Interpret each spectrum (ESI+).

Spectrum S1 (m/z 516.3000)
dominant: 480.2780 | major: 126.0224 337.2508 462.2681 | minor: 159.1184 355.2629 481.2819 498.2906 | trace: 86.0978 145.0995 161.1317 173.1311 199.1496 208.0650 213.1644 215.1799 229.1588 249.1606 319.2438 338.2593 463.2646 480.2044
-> [M+H]+ of C26H45NO7S; best candidate, uncertain: taurohyocholic acid, CC(CCC(=O)NCCS(=O)(=O)O)C1CCC2C3C(O)C(O)C4CC(O)CCC4(C)C3CCC12C. Class: Steroids and steroid derivatives. Elutes at 4.1 min.
Possible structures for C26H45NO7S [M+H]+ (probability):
0.55 taurohyocholic acid, CC(CCC(=O)NCCS(=O)(=O)O)C1CCC2C3C(O)C(O)C4CC(O)CCC4(C)C3CCC12C
0.07 CC(CCC(=O)NCCS(=O)(=O)O)C1CCC2C3CC(O)C4CC(O)CCC4(C)C3CC(O)C12C
0.05 CC(CCC(=O)NCCS(=O)(=O)O)C1CCC2C3(O)CCC4CC(O)CCC4(C)C3CC(O)C12C
0.33 none of these
Peak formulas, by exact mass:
498.2906: C26H44NO6S+ loss of H2O
480.2780: C26H42NO5S+ loss of 2 H2O
462.2681: C26H40NO4S+ loss of 3 H2O
319.2438: C24H31+ loss of C2H15NO7S
229.1588: C16H21O+
215.1799: C16H23+
213.1644: C16H21+
208.0650: C7H14NO4S+
199.1496: C15H19+
159.1184: C12H15+
126.0224: C2H8NO3S+

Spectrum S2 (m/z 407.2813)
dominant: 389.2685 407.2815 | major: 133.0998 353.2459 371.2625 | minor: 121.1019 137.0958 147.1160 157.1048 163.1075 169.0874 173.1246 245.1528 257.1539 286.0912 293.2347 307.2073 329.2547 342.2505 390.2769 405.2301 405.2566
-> The ion is C24H39O5+. A better scan would help confirm this. Elutes at 4.2 min.

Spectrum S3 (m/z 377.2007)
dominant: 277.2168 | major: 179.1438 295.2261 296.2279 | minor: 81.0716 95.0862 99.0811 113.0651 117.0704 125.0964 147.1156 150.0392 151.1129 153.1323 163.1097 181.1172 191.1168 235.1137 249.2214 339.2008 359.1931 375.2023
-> Small ions: 151.1129 C10H15O+, 125.0964 C8H13O+, 117.0704 C9H9+, 99.0811 C6H11O+, 95.0862 C7H11+. Candidate ion formulas, none certain: C19H29N4O2S+ (score 0.11, explains 51%). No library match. Elutes at 4.2 min.

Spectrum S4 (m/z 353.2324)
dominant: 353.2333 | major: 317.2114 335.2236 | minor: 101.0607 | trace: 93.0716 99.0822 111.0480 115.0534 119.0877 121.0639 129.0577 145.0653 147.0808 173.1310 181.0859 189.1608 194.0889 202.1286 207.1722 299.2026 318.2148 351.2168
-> The ion is C20H33O5+. A better scan would help confirm this. Elutes at 4.2 min.
Possible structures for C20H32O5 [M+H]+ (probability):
0.23 PGI2, CCCCCC(O)C=CC1C(O)CC2OC(=CCCCC(=O)O)CC21
0.06 Prostaglandin H2, CCCCCC(O)C=CC1C2CC(OO2)C1CC=CCCCC(=O)O
0.71 none of these
Peak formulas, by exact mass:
353.2333: C20H33O5+ (precursor)
335.2236: C20H31O4+ loss of H2O
317.2114: C20H29O3+ loss of 2 H2O
299.2026: C20H27O2+ loss of 3 H2O
181.0859: C10H13O3+ loss of C10H20O2
147.0808: C10H11O+
145.0653: C10H9O+
101.0607: C5H9O2+

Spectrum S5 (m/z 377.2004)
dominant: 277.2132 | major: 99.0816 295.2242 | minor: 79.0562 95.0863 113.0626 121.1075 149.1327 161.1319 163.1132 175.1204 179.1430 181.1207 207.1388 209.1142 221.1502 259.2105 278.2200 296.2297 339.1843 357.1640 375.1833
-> Small ions: 149.1327 C11H17+, 95.0863 C7H11+. No confident formula. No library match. Elutes at 4.2 min.

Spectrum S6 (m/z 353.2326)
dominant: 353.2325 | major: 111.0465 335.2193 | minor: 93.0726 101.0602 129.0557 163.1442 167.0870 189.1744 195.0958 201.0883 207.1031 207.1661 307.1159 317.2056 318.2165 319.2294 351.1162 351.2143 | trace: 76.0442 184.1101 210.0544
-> Best ion formula, uncertain: C20H33O5+. Elutes at 4.2 min.

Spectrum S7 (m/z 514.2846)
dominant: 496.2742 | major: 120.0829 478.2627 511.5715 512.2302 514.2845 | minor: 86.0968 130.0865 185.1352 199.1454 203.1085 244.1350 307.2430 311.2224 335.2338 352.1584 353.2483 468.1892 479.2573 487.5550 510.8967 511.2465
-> Best ion formula, uncertain: C26H44NO7S+. Elutes at 4.2 min.

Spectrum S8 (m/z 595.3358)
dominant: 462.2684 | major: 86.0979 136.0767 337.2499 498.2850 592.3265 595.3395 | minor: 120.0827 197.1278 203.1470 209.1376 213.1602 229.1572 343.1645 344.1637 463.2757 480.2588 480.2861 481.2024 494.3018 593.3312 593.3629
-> Small ions: 136.0767 C8H10NO+. Possible markers: 136.0767 (tyrosine immonium). No confident formula. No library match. Elutes at 4.3 min.

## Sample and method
Source: Mus musculus
MS platform: maXis
Study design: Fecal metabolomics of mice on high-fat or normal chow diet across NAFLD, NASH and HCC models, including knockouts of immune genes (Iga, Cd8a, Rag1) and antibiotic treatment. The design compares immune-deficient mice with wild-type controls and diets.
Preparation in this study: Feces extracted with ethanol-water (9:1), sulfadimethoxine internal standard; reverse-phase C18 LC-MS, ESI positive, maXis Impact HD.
Genotype: wild type
Method: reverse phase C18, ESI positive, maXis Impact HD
Material: feces
Strain: C57Bl/6
Treatment: high-fat diet
Time: 11 months
Health: NASH, obesity, HCC
Extract: ethanol-water (9:1)
Antibiotics: none
Title: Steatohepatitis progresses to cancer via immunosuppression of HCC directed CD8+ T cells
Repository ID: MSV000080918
